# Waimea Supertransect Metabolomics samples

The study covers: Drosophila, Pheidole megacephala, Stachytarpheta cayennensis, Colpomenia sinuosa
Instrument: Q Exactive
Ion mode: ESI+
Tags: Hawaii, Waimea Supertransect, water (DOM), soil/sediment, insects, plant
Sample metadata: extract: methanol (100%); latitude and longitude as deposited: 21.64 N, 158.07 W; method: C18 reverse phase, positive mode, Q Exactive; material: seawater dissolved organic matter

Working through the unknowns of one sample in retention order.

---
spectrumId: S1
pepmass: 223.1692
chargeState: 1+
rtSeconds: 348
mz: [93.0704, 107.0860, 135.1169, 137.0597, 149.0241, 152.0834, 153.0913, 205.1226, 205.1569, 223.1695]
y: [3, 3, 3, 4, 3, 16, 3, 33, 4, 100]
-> Ion C14H23O2+, likely [M+H]+ of C14H22O2; structure open.

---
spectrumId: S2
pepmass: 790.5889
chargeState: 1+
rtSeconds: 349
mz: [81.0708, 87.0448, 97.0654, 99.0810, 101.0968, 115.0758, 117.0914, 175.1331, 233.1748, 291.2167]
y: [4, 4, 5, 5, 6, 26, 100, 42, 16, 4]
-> [M+NH4]+ of C39H80O14, probably CC(O)COC(C)COC(C)COC(C)COC(C)COC(C)COC(C)COC(C)COC(C)COC(C)COC(C)COC(C)COC(C)CO. Estimated probability 0.76.
Peak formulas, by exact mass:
  97.0654 C6H9O+
  99.0810 C6H11O+
  101.0968 C6H13O+
  115.0758 C6H11O2+
  117.0914 C6H13O2+
  175.1331 C9H19O3+
  233.1748 C12H25O4+
  291.2167 C15H31O5+
Ranked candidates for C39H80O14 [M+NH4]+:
  0.76 CC(O)COC(C)COC(C)COC(C)COC(C)COC(C)COC(C)COC(C)COC(C)COC(C)COC(C)COC(C)COC(C)CO
  0.24 something else

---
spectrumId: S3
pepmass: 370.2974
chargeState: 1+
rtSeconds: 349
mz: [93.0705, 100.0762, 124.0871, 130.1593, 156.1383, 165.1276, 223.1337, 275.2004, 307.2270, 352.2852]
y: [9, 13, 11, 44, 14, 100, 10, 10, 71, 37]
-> By mass alone: 130.1593 C8H20N+, 124.0871 C6H10N3+, 100.0762 C5H10NO+, 93.0705 C7H9+.

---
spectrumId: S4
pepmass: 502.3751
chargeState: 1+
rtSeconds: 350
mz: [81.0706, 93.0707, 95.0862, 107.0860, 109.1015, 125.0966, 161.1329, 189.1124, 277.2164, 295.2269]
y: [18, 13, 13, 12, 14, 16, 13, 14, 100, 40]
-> By mass alone: 161.1329 C12H17+, 125.0966 C8H13O+, 109.1015 C8H13+, 107.0860 C8H11+, 95.0862 C7H11+, 93.0707 C7H9+, 81.0706 C6H9+. Tentative formulas, best first: C27H52NO7+, score 0.44.

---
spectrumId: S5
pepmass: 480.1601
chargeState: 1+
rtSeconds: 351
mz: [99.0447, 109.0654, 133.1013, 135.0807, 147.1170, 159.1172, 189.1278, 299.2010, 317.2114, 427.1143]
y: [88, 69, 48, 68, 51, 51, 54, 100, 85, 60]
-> By mass alone: 159.1172 C12H15+, 147.1170 C11H15+, 135.0807 C9H11O+, 133.1013 C10H13+, 109.0654 C7H9O+, 99.0447 C5H7O2+.

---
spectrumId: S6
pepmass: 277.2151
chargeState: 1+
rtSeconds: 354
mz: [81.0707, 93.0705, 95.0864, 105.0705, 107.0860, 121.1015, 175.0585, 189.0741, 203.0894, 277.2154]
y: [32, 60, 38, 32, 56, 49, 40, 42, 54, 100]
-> By mass alone: 121.1015 C9H13+, 107.0860 C8H11+, 105.0705 C8H9+, 95.0864 C7H11+, 93.0705 C7H9+, 81.0707 C6H9+.

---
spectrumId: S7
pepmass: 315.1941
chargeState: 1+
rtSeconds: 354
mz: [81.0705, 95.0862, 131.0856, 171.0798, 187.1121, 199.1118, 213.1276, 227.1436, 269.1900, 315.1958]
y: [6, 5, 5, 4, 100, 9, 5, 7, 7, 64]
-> [M+H]+ of C20H26O3; best candidate, uncertain: CC(C)c1ccc2c(c1)C(=O)CC1C(C)(C(=O)O)CCCC21C. Estimated probability 0.65.
Peak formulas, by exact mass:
  81.0705 C6H9+
  95.0862 C7H11+
  131.0856 C10H11+
  187.1121 C13H15O+
  199.1118 C14H15O+
  213.1276 C15H17O+
  227.1436 C16H19O+ (loss of C4H8O2)
  315.1958 precursor
Ranked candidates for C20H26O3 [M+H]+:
  0.65 CC(C)c1ccc2c(c1)C(=O)CC1C(C)(C(=O)O)CCCC21C
  0.06 CC(C)c1ccc2c(c1)C(=O)CC1C(C)(C)CCCC21C(=O)O
  0.05 CC(C)c1ccc2c(c1)C(=O)CC1C(C)(OC=O)CCCC21C
  0.04 CC(C)c1ccc2c(c1)CC(=O)C1C(C)(C(=O)O)CCCC21C
  0.04 CC(C)c1ccc2c(c1)C(=O)CC1(C)C(C(=O)O)CCCC21C
  0.16 something else

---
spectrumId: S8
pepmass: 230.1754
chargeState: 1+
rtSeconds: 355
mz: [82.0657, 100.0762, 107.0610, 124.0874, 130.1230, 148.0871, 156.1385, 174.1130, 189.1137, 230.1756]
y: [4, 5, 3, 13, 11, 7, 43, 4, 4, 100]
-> Ion C12H24NO3+, likely [M+H]+ of C12H23NO3; structure open. Estimated probability 0.73.
Peak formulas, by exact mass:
  82.0657 C5H8N+
  100.0762 C5H10NO+
  130.1230 C7H16NO+
  156.1385 C9H18NO+ (loss of C3H6O2)
  174.1130 C8H16NO3+ (loss of C4H8)
  230.1756 precursor
Ranked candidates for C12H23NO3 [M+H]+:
  0.23 Icaridin, CCC(C)OC(=O)N1CCCCC1CCO
  0.04 2-(2,3-dimethylpentanoylamino)-3-methylbutanoic acid, CCC(C)C(C)C(=O)NC(C(=O)O)C(C)C
  0.73 something else

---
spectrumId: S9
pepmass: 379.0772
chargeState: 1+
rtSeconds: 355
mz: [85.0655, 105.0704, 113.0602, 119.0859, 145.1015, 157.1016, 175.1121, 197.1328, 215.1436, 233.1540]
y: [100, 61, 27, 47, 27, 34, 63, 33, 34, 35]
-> By mass alone: 157.1016 C12H13+, 145.1015 C11H13+, 119.0859 C9H11+, 113.0602 C6H9O2+, 105.0704 C8H9+, 85.0655 C5H9O+. Tentative formulas, best first: C16H20BrN4O2+, score 0.18.

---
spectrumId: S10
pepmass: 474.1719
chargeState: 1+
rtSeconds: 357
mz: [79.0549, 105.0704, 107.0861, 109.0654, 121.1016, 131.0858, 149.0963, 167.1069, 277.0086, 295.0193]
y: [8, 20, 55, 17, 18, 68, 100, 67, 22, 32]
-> By mass alone: 131.0858 C10H11+, 121.1016 C9H13+, 109.0654 C7H9O+, 107.0861 C8H11+, 105.0704 C8H9+, 79.0549 C6H7+. Tentative formulas, best first: C19H28N3O11+, score 0.15.

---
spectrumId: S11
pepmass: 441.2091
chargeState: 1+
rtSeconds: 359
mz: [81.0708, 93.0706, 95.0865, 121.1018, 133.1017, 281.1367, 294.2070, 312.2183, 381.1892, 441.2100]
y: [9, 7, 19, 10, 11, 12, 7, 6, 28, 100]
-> Precursor loses C2H4O2 to 381.1892. By mass alone: 133.1017 C10H13+, 121.1018 C9H13+, 95.0865 C7H11+, 93.0706 C7H9+, 81.0708 C6H9+. Tentative formulas, best first: C26H33O4S+, score 0.15.

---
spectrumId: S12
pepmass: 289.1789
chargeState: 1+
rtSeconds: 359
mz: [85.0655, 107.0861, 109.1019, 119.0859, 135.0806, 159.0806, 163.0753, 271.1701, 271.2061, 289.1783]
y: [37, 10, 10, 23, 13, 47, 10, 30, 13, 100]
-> Precursor loses H2O to 271.1701. By mass alone: 119.0859 C9H11+, 109.1019 C8H13+, 107.0861 C8H11+, 85.0655 C5H9O+. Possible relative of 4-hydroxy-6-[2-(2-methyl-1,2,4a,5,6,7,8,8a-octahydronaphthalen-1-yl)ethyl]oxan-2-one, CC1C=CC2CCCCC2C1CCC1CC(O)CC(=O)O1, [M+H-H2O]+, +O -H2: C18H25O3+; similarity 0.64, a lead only.

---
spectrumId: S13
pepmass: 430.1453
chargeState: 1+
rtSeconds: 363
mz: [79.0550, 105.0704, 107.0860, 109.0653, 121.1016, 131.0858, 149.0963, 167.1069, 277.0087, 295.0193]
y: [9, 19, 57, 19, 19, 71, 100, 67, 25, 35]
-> By mass alone: 131.0858 C10H11+, 121.1016 C9H13+, 109.0653 C7H9O+, 107.0860 C8H11+, 105.0704 C8H9+, 79.0550 C6H7+. Tentative formulas, best first: C17H24N3O10+, score 0.16.

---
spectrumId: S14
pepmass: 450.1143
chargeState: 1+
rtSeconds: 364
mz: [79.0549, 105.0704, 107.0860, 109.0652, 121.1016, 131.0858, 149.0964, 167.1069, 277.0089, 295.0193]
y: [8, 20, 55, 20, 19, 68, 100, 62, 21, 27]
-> By mass alone: 149.0964 C10H13O+, 131.0858 C10H11+, 121.1016 C9H13+, 109.0652 C7H9O+, 107.0860 C8H11+, 105.0704 C8H9+, 79.0549 C6H7+. Tentative formulas, best first: C28H17FNO4+, score 0.45.

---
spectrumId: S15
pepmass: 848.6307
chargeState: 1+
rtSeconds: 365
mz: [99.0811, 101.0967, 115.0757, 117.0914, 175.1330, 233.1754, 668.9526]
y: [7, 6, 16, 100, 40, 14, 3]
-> [M+NH4]+ of C42H86O15; best candidate, uncertain: CC(O)COC(C)COC(C)COC(C)COC(C)COC(C)COC(C)COC(C)COC(C)COC(C)COC(C)COC(C)COC(C)COC(C)CO. Class: Organooxygen compounds. Estimated probability 0.62.
Peak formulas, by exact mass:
  99.0811 C6H11O+
  101.0967 C6H13O+
  115.0757 C6H11O2+
  117.0914 C6H13O2+
  175.1330 C9H19O3+
  233.1754 C12H25O4+
Ranked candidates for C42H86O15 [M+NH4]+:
  0.62 CC(O)COC(C)COC(C)COC(C)COC(C)COC(C)COC(C)COC(C)COC(C)COC(C)COC(C)COC(C)COC(C)COC(C)CO
  0.38 something else

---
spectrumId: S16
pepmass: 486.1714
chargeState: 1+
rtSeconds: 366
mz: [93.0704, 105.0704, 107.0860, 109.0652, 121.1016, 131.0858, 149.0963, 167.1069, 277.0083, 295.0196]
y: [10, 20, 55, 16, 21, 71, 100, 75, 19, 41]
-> By mass alone: 131.0858 C10H11+, 121.1016 C9H13+, 109.0652 C7H9O+, 107.0860 C8H11+, 105.0704 C8H9+, 93.0704 C7H9+.

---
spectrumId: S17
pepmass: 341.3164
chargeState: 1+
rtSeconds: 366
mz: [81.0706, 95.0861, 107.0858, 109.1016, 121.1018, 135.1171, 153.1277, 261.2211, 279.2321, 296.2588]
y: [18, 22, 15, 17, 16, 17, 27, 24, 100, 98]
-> Tentative composition C20H41N2O2+. A better scan would help confirm this. Estimated probability 0.71.
Peak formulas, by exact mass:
  81.0706 C6H9+
  95.0861 C7H11+
  107.0858 C8H11+
  109.1016 C8H13+
  121.1018 C9H13+
  135.1171 C10H15+
  153.1277 C10H17O+
  296.2588 C18H34NO2+ (loss of C2H7N)

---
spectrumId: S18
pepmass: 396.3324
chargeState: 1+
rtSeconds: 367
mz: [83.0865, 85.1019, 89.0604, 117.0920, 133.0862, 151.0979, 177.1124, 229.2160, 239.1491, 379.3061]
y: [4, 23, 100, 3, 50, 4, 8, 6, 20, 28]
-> Tentatively 2-[2-[2-[2-(2-decoxyethoxy)ethoxy]ethoxy]ethoxy]ethanol, CCCCCCCCCCOCCOCCOCCOCCOCCO or a related isomer (C20H42O6, [M+NH4]+). Estimated probability 0.51.
Peak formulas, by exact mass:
  85.1019 C6H13+
  89.0604 C4H9O2+
  133.0862 C6H13O3+
  151.0979 C6H15O4+
  177.1124 C8H17O4+
  239.1491 C10H23O6+
  379.3061 C20H43O6+ (loss of NH3)
Ranked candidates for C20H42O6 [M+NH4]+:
  0.51 2-[2-[2-[2-(2-decoxyethoxy)ethoxy]ethoxy]ethoxy]ethanol, CCCCCCCCCCOCCOCCOCCOCCOCCO
  0.06 CCCCC(C)CCCCOCCOCCOCCOCCOCCO
  0.05 CCCCCCC(C)CCOCCOCCOCCOCCOCCO
  0.04 CC(C)CCCCCCCOCCOCCOCCOCCOCCO
  0.04 CCCCCC(C)CCCOCCOCCOCCOCCOCCO
  0.30 something else

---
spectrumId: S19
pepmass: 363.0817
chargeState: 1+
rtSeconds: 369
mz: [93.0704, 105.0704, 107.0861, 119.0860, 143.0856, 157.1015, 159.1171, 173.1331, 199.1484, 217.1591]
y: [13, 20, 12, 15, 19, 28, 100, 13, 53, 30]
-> By mass alone: 159.1171 C12H15+, 157.1015 C12H13+, 143.0856 C11H11+, 119.0860 C9H11+, 107.0861 C8H11+, 105.0704 C8H9+, 93.0704 C7H9+. Tentative formulas, best first: C16H20BrN4O+, score 0.14.

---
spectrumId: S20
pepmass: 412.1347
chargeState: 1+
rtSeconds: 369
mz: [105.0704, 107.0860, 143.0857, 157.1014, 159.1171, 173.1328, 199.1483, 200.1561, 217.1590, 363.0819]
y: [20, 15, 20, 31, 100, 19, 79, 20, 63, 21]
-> By mass alone: 173.1328 C13H17+, 159.1171 C12H15+, 157.1014 C12H13+, 143.0857 C11H11+, 107.0860 C8H11+, 105.0704 C8H9+. Tentative formulas, best first: C17H22N3O9+, score 0.13.

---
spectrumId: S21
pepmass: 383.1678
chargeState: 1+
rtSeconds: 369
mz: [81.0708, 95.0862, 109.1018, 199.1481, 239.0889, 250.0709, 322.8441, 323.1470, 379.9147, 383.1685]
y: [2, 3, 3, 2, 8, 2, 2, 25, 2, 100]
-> Tentative composition C17H28NaO8+. Estimated probability 0.81.
Peak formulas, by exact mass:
  81.0708 C6H9+
  95.0862 C7H11+
  109.1018 C8H13+
  199.1481 C15H19+
  323.1470 C15H24NaO6+ (loss of C2H4O2)
  383.1685 precursor

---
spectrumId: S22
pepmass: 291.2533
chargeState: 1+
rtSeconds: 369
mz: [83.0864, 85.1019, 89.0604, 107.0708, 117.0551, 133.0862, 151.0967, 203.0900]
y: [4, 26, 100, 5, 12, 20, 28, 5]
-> Tentatively 2-[2-(2-decoxyethoxy)ethoxy]ethanol, CCCCCCCCCCOCCOCCOCCO or a related isomer (C16H34O4, [M+H]+). Class: Organooxygen compounds. Estimated probability 0.53.
Peak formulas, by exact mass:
  85.1019 C6H13+
  107.0708 C4H11O3+
  117.0551 C5H9O3+
  151.0967 C6H15O4+
Ranked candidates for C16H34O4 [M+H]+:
  0.53 2-[2-(2-decoxyethoxy)ethoxy]ethanol, CCCCCCCCCCOCCOCCOCCO
  0.07 2-[2-[2-(8-methylnonoxy)ethoxy]ethoxy]ethanol, CC(C)CCCCCCCOCCOCCOCCO
  0.03 2-[2-[2-(3-methylnonoxy)ethoxy]ethoxy]ethanol, CCCCCCC(C)CCOCCOCCOCCO
  0.03 2-[2-[2-(7-methylnonoxy)ethoxy]ethoxy]ethanol, CCC(C)CCCCCCOCCOCCOCCO
  0.34 something else

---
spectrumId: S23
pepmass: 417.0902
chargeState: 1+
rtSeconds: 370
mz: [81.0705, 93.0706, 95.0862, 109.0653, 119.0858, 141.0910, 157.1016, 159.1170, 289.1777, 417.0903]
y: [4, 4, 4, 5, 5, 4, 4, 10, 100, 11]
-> By mass alone: 159.1170 C12H15+, 119.0858 C9H11+.

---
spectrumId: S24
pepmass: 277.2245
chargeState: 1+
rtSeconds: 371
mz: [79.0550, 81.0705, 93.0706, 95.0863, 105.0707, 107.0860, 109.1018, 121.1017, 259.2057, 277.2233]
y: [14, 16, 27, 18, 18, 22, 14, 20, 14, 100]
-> By mass alone: 109.1018 C8H13+, 95.0863 C7H11+, 81.0705 C6H9+.

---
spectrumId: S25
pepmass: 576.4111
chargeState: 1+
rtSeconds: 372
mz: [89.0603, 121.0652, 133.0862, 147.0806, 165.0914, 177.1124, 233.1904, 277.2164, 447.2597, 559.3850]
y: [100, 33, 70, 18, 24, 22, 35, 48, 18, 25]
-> [M+NH4]+ of C30H54O9; best candidate, uncertain: Anapoe-X-114, CC(C)(C)CC(C)(C)c1ccc(OCCOCCOCCOCCOCCOCCOCCOCCO)cc1. Estimated probability 0.53.
Peak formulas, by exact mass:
  89.0603 C4H9O2+
  121.0652 C8H9O+
  133.0862 C6H13O3+
  147.0806 C10H11O+
  165.0914 C10H13O2+
  177.1124 C8H17O4+
  233.1904 C16H25O+
  277.2164 C18H29O2+
  447.2597 C22H39O9+
  559.3850 C30H55O9+ (loss of NH3)
Ranked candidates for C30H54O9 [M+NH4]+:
  0.53 Anapoe-X-114, CC(C)(C)CC(C)(C)c1ccc(OCCOCCOCCOCCOCCOCCOCCOCCO)cc1
  0.11 CCCCCCCCc1ccc(OCCOCCOCCOCCOCCOCCOCCOCCO)cc1
  0.36 something else

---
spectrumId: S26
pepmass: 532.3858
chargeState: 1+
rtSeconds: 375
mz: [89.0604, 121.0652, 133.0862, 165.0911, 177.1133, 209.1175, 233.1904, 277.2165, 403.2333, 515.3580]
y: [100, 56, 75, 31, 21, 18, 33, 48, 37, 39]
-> [M+NH4]+ of C28H50O8, probably CC(C)(C)CC(C)(C)c1ccc(OCCOCCOCCOCCOCCOCCOCCO)cc1. Estimated probability 0.74.
Peak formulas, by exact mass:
  121.0652 C8H9O+
  165.0911 C10H13O2+
  209.1175 C12H17O3+
  233.1904 C16H25O+ (piece *CCOc1ccc(C(C)(C)CC(C)(C)C)cc1)
  277.2165 C18H29O2+ (piece *CCOCCOc1ccc(C(C)(C)CC(C)(C)C)cc1)
  403.2333 C20H35O8+ (piece *c1ccc(OCCOCCOCCOCCOCCOCCOCCO)cc1)
  515.3580 C28H51O8+ (loss of NH3)
Ranked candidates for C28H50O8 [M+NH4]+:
  0.74 CC(C)(C)CC(C)(C)c1ccc(OCCOCCOCCOCCOCCOCCOCCO)cc1
  0.26 something else

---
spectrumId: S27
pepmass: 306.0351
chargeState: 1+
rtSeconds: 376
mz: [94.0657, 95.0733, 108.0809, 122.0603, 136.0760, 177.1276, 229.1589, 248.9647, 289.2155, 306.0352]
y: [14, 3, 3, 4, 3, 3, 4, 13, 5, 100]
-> By mass alone: 94.0657 C6H8N+.

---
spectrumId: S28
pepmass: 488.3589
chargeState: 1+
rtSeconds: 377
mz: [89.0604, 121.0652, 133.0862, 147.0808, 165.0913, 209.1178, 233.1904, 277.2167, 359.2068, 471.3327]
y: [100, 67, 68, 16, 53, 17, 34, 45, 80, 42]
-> [M+NH4]+ of C26H46O7, probably CC(C)(C)CC(C)(C)c1ccc(OCCOCCOCCOCCOCCOCCO)cc1. Estimated probability 0.77.
Peak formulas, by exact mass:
  121.0652 C8H9O+
  147.0808 C10H11O+
  165.0913 C10H13O2+
  209.1178 C12H17O3+
  233.1904 C16H25O+ (piece *CCOc1ccc(C(C)(C)CC(C)(C)C)cc1)
  359.2068 C18H31O7+ (piece *c1ccc(OCCOCCOCCOCCOCCOCCO)cc1)
  471.3327 C26H47O7+ (loss of NH3)
Ranked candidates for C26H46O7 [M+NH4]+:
  0.77 CC(C)(C)CC(C)(C)c1ccc(OCCOCCOCCOCCOCCOCCO)cc1
  0.23 something else

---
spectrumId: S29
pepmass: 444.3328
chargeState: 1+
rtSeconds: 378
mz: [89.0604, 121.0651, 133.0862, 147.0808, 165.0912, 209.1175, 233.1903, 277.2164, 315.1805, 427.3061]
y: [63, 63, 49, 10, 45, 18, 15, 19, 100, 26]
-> [M+NH4]+ of C24H42O6, probably CC(C)(C)CC(C)(C)c1ccc(OCCOCCOCCOCCOCCO)cc1. Estimated probability 0.76.
Peak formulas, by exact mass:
  121.0651 C8H9O+
  147.0808 C10H11O+
  165.0912 C10H13O2+
  209.1175 C12H17O3+
  233.1903 C16H25O+ (piece *CCOc1ccc(C(C)(C)CC(C)(C)C)cc1)
  315.1805 C16H27O6+ (piece *c1ccc(OCCOCCOCCOCCOCCO)cc1)
  427.3061 C24H43O6+ (loss of NH3)
Ranked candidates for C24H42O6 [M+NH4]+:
  0.76 CC(C)(C)CC(C)(C)c1ccc(OCCOCCOCCOCCOCCO)cc1
  0.24 something else

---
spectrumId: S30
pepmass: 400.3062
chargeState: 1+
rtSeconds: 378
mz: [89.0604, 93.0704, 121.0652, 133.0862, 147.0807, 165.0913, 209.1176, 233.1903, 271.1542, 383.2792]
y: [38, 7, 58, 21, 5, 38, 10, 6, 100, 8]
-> [M+NH4]+ of C22H38O5, probably Triton X-45(n=4), CC(C)(C)CC(C)(C)c1ccc(OCCOCCOCCOCCO)cc1. Estimated probability 0.79.
Peak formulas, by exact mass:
  93.0704 C7H9+
  121.0652 C8H9O+
  147.0807 C10H11O+
  165.0913 C10H13O2+
  209.1176 C12H17O3+
  271.1542 C14H23O5+ (piece *c1ccc(OCCOCCOCCOCCO)cc1)
Ranked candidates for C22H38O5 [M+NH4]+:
  0.79 Triton X-45(n=4), CC(C)(C)CC(C)(C)c1ccc(OCCOCCOCCOCCO)cc1
  0.21 something else
